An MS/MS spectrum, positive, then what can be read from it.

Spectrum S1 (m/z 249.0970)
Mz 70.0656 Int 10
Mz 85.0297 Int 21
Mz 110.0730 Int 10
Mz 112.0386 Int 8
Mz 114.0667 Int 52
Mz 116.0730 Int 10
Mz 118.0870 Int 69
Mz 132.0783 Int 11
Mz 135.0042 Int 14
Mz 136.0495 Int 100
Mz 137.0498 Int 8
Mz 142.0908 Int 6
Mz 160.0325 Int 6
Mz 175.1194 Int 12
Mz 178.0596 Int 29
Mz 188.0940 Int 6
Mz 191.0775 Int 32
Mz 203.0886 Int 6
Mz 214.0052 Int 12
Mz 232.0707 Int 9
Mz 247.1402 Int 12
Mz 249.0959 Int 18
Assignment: Best ion formula, uncertain: C9H14N4NaO3+. Observed at 15 s.
Annotated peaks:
- 70.0656 C4H8N+ (C5H6N3NaO3 lost)
- 85.0297 C4H5O2+ (C5H9N4NaO lost)
- 110.0730 C5H8N3+ (C4H6NNaO3 lost)
- 112.0386 C3H7NNaO2+ (C6H7N3O lost)
- 114.0667 C4H8N3O+ (C5H6NNaO2 lost)
- 118.0870 C5H12NO2+ (C4H2N3NaO lost)
- 135.0042 C3H2N3NaO2+•
- 136.0495 C4H7N3NaO+ (C5H7NO2 lost)
- 178.0596 C6H9N3NaO2+ (C3H5NO lost)
- 232.0707 C9H11N3NaO3+ (NH3 lost)
- 249.0959 precursor
Candidates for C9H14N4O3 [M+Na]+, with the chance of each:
- 10% Alanylhistidine, CC(N)C(=O)NC(Cc1cnc[nH]1)C(=O)O
- 5% Carnosine, NCCC(=O)NC(Cc1cnc[nH]1)C(=O)O
- 85% none of these

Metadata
Organism listed for the study: Homo sapiens
Acquired on: maXis
Preparation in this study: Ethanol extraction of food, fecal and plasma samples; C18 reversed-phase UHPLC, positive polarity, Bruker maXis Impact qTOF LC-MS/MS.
Sample: material: pork.salami; method: C18 RP-UHPLC, positive polarity, Bruker maXis Impact; extract: ethanol
Data set: CIAO C18-LC-MS/MS Positive Polarity
Keywords: fecal, plasma, food
MassIVE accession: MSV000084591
